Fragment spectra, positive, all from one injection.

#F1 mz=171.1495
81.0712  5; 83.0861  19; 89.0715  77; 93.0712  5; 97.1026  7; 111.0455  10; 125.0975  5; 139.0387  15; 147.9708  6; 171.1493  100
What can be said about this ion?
C9H19N2O+; most likely C9H18N2O as [M+H]+. No structure assigned. Estimated probability 0.90. Elutes at 0.0 min.
Chance of each structure for C9H18N2O [M+H]+: 0.25 3-Cyclohexyl-1,1-dimethylurea, CN(C)C(=O)NC1CCCCC1; 0.05 1-Cyclohexyl-3-ethylurea, CCNC(=O)NC1CCCCC1; 0.70 other
Peaks: 83.0861 = C6H11+ loss of C3H8N2O; 89.0715 = C3H9N2O+ loss of C6H10; 171.1493 = precursor

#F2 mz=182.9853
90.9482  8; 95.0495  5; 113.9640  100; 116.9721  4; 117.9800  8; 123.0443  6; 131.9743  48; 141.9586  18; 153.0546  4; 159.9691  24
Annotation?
Likely inorganic or metal-containing ion. Estimated probability 0.80. Elutes at 0.1 min.

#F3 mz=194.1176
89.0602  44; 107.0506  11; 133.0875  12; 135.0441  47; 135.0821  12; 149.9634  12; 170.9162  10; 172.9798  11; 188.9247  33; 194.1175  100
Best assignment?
The ion is C11H16NO2+. A better scan would help confirm this. Elutes at 0.1 min.

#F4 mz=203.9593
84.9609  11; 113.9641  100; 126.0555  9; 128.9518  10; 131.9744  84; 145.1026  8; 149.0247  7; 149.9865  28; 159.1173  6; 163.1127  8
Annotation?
Likely inorganic or metal-containing ion. Estimated probability 0.80. Elutes at 0.1 min.

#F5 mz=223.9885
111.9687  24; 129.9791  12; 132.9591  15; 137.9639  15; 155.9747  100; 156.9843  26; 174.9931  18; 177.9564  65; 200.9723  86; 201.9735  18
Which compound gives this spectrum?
Likely inorganic or metal-containing ion. Estimated probability 0.80. Elutes at 0.1 min.

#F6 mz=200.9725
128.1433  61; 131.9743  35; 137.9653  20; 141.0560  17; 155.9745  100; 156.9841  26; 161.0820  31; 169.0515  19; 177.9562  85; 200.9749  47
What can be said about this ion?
Likely inorganic or metal-containing ion. Estimated probability 0.80. Elutes at 0.1 min.

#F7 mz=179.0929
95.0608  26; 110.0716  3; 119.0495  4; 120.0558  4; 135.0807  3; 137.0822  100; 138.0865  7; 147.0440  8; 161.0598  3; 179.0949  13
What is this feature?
Ion formula probably C8H11N4O+. Estimated probability 0.80. Elutes at 0.1 min.
Peaks: 95.0608 = C5H7N2+ loss of C3H4N2O; 137.0822 = C6H9N4+ loss of C2H2O; 179.0949 = precursor

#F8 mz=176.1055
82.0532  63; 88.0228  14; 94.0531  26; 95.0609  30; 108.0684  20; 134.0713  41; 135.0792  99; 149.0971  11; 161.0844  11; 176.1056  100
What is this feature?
By mass alone: 134.0713 C7H8N3+. Elutes at 0.1 min.

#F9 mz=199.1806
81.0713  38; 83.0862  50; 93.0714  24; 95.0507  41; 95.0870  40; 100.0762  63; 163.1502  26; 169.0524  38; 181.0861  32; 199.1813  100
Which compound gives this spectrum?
Ion formula probably C11H23N2O+. This spectrum alone may not be enough to confirm it. Some main peaks are unassigned, so the spectrum may be mixed. Elutes at 0.2 min.

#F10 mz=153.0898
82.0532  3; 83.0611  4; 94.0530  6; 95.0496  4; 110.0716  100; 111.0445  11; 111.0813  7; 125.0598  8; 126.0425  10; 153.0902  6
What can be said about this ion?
C9H13O2+; most likely C9H12O2 as [M+H]+. No structure assigned. Elutes at 0.3 min.

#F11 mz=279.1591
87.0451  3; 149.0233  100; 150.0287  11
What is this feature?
C16H23O4+; most likely C16H22O4 as [M+H]+. No structure assigned. Class: Benzene and substituted derivatives. Estimated probability 0.78. Elutes at 0.4 min.
Chance of each structure for C16H22O4 [M+H]+: 0.30 Diisobutyl phthalate, CC(C)COC(=O)c1ccccc1C(=O)OCC(C)C; 0.08 Dibutyl phthalate, CCCCOC(=O)c1ccccc1C(=O)OCCCC; 0.05 Octyl hydrogen phthalate, CCCCCCCCOC(=O)c1ccccc1C(=O)O; 0.57 other
Peaks: 149.0233 = C8H5O3+

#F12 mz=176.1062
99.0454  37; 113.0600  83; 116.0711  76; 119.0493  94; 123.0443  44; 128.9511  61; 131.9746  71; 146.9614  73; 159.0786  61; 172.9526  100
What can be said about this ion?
Not annotated. Elutes at 0.5 min.

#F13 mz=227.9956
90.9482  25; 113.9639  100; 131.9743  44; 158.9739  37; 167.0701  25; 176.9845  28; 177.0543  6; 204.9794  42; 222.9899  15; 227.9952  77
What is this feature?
Reads as iron adduct ion (FeC7H10NO4+). Estimated probability 0.77. Elutes at 0.5 min.

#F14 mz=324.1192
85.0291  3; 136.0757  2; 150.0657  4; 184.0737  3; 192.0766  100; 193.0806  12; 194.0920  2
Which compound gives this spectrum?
Tentative formulas, best first: C14H18N3O6+ (score 0.58, explains 80%). Top candidate: [M+H]+ of C14H17N3O6. Under C14H18N3O6+: main product ions: 192.0766 C9H10N3O2+, 150.0657 C7H8N3O+. Neutral losses: C5H8O4 to 192.0766. Elutes at 0.6 min.

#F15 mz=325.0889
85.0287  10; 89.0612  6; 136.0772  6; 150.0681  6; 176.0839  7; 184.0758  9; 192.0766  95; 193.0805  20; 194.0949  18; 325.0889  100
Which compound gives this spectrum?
Ion formula probably C13H18NaO8+. A better scan would help confirm this. Estimated probability 0.84. Elutes at 0.6 min.
Peaks: 85.0287 = C4H5O2+; 194.0949 = C11H14O3+•; 325.0889 = precursor

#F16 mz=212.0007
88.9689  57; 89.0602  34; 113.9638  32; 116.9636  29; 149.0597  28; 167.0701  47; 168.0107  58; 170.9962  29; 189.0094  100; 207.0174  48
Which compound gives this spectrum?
Reads as iron adduct ion (FeC7H10NO3+). A better scan would help confirm this. Estimated probability 0.91. Elutes at 0.6 min.

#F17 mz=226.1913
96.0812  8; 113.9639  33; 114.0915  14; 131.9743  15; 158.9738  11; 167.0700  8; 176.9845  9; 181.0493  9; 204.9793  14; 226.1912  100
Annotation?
The ion is C12H24N3O+. A better scan would help confirm this. Elutes at 0.6 min.

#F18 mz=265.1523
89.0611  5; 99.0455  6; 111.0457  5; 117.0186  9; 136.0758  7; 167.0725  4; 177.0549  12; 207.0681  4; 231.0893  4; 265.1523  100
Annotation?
The ion is C12H22N2NaO3+. This ion alone may not settle the call. Elutes at 0.6 min.

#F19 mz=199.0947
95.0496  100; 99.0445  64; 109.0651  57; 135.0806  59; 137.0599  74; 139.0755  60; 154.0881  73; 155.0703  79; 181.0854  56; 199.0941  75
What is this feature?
Neutral losses: H2O to 181.0854. By mass alone: 135.0806 C9H11O+. Elutes at 0.6 min.

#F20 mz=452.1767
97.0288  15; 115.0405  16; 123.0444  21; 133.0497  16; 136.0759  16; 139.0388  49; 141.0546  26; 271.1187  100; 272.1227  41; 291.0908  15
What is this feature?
Tentatively COc1cc(OC2OC(COC3OCC(O)(CO)C3O)C(O)C(O)C2O)ccc1O or a related isomer (C18H26O12, [M+NH4]+). Estimated probability 0.51. Elutes at 0.6 min.
Peaks: 97.0288 = C5H5O2+; 123.0444 = C7H7O2+; 133.0497 = C5H9O4+; 139.0388 = C7H7O3+; 141.0546 = C7H9O3+; 271.1187 = C13H19O6+

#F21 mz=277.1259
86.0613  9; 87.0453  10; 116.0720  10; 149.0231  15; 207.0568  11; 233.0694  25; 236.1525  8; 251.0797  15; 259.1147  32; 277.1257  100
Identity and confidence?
Reads as calcium adduct ion (CaC10H25N2O2S+). Estimated probability 0.53. Elutes at 0.6 min.

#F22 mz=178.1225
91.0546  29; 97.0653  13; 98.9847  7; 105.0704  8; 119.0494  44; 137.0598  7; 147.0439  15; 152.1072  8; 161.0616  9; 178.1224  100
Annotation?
Ion formula probably C11H16NO+. Estimated probability 0.81. Elutes at 0.6 min.
Peaks: 91.0546 = C7H7+ loss of C4H9NO; 97.0653 = C6H9O+ loss of C5H7N; 105.0704 = C8H9+ loss of C3H7NO; 119.0494 = C8H7O+ loss of C3H9N; 152.1072 = C9H14NO+ loss of C2H2; 178.1224 = precursor

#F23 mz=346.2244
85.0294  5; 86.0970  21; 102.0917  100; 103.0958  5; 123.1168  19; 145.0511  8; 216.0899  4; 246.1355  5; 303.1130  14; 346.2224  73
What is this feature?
By mass alone: 145.0511 C7H5N4+, 123.1168 C9H15+, 102.0917 C5H12NO+, 86.0970 C5H12N+. Possible markers: 86.0970 (leucine or isoleucine immonium). Elutes at 0.6 min.

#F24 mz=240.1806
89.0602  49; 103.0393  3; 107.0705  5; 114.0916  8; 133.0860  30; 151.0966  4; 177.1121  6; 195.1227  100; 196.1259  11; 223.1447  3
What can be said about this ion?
[M+NH4]+ of C10H22O5, probably 3,6,9,12-Tetraoxatetradecan-1-ol, CCOCCOCCOCCOCCO. Class: Organooxygen compounds. Estimated probability 0.73. Elutes at 0.7 min.
Chance of each structure for C10H22O5 [M+NH4]+: 0.73 3,6,9,12-Tetraoxatetradecan-1-ol, CCOCCOCCOCCOCCO; 0.27 other
Peaks: 89.0602 = C4H9O2+; 107.0705 = C4H11O3+; 151.0966 = C6H15O4+ loss of C4H11NO; 177.1121 = C8H17O4+ loss of C2H9NO; 195.1227 = C8H19O5+ loss of C2H7N

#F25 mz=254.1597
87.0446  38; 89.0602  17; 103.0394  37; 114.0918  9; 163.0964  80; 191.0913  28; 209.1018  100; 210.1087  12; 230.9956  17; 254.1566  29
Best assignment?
C10H24NO6+; most likely C10H20O6 as [M+NH4]+. No structure assigned. Estimated probability 0.79. Elutes at 0.7 min.
Peaks: 87.0446 = C4H7O2+; 89.0602 = C4H9O2+; 103.0394 = C4H7O3+; 163.0964 = C7H15O4+ loss of C3H9NO2; 191.0913 = C8H15O5+ loss of C2H9NO; 209.1018 = C8H17O6+ loss of C2H7N

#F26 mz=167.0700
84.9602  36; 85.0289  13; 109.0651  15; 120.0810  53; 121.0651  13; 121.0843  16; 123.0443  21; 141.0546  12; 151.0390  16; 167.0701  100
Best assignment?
Neutral losses: CH2O2 to 121.0651. By mass alone: 123.0443 C7H7O2+, 121.0651 C8H9O+, 109.0651 C7H9O+, 85.0289 C4H5O2+. Elutes at 0.7 min.

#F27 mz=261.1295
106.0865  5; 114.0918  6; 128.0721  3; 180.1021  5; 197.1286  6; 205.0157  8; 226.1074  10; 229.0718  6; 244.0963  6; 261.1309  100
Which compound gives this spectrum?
Unassigned. Elutes at 0.7 min.

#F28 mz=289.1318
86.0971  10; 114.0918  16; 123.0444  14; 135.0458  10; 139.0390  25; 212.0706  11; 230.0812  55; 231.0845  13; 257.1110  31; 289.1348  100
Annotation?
By mass alone: 123.0444 C7H7O2+, 114.0918 C6H12NO+, 86.0971 C5H12N+. Possible markers: 86.0971 (leucine or isoleucine immonium). Elutes at 0.7 min.

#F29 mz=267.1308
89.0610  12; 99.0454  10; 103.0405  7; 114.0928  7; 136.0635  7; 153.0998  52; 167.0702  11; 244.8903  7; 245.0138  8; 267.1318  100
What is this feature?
C11H20N2NaO4+; most likely C11H20N2O4 as [M+Na]+. No structure assigned. A better scan would help confirm this. Estimated probability 0.77. Elutes at 0.7 min.
Chance of each structure for C11H20N2O4 [M+Na]+: 0.11 CC(=O)NCCCCNC(=O)CCCC(=O)O (in silico); 0.89 other
Peaks: 136.0635 = C7H8N2O+•; 153.0998 = C6H14N2NaO+; 167.0702 = C9H11O3+; 267.1318 = precursor

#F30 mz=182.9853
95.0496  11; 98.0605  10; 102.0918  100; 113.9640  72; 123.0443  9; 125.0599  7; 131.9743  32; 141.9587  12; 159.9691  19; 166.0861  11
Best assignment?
Reads as iron adduct ion (FeC5H7N2O2+). Estimated probability 0.70. Elutes at 0.7 min.

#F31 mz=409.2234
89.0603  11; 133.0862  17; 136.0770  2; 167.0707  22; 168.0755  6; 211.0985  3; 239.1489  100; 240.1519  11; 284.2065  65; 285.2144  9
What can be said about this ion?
By mass alone: 89.0603 C4H9O2+. Elutes at 0.7 min.

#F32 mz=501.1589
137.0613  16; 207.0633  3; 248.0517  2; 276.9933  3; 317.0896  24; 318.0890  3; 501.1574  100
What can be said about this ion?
The ion is C20H30NaO13+. A better scan would help confirm this. Elutes at 0.7 min.

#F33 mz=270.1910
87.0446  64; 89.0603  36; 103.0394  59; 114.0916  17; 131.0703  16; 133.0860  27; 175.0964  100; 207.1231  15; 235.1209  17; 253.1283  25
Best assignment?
C11H28NO6+; most likely C11H24O6 as [M+NH4]+. No structure assigned. Estimated probability 0.77. Elutes at 0.7 min.
Peaks: 87.0446 = C4H7O2+; 89.0603 = C4H9O2+; 103.0394 = C4H7O3+; 131.0703 = C6H11O3+; 175.0964 = C8H15O4+ loss of C3H13NO2; 207.1231 = C9H19O5+ loss of C2H9NO

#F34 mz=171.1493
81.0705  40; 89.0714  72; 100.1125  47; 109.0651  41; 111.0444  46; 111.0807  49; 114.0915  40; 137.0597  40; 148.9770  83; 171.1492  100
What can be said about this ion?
The ion is C9H19N2O+. A better scan would help confirm this. Elutes at 0.7 min.

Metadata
Source given for the study: environmental samples
Instrument: Q Exactive
Preparation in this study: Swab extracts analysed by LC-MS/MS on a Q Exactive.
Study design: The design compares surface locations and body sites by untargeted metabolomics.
Material: car surface swab
Title: MS Human habitat Group 3
